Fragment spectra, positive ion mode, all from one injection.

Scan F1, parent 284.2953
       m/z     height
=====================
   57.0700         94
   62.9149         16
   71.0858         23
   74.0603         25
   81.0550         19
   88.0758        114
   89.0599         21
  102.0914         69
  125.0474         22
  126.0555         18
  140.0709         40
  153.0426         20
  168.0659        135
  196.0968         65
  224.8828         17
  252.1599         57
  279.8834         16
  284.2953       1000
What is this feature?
Likely formula C18H37NO ([M+H]+, ion C18H38NO+). Observed at 32.3 min.

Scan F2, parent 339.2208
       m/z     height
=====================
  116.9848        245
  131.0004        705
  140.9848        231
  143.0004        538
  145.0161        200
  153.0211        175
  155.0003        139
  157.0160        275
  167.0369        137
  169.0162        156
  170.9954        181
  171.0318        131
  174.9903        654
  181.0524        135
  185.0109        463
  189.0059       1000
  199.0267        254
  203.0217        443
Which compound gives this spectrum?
Probably not a sample metabolite as such: calcium adduct ion, CaC16H33N3O2+. Confidence 0.62. Observed at 32.4 min.

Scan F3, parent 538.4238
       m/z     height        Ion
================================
   86.0967        165  C5H12N+
  104.1072       1000 C5H14NO+
  125.0000        118 C2H6O4P+
  184.0734        226 C5H15NO4P+
  538.4229        513 C28H61NO6P+ precursor
Which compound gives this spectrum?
Likely formula C28H60NO6P ([M+H]+, ion C28H61NO6P+). Likely class: Glycerophospholipids. Confidence 0.88. Observed at 33.6 min.

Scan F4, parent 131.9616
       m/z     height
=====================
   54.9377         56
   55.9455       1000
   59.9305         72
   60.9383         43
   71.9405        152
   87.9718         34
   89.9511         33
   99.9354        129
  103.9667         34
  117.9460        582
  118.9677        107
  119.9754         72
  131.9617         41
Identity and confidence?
Likely inorganic or metal-containing ion. Confidence 0.80. Observed at 33.6 min.

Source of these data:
Species: Mus musculus
MS platform: Orbitrap ID-X
Preparation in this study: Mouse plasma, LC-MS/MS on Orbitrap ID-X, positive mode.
Run details: material: plasma; time: 1 h; treatment: Bothrops atrox venom; method: positive mode, Orbitrap ID-X
Study: Snake Metabolomics bothrops Daboia
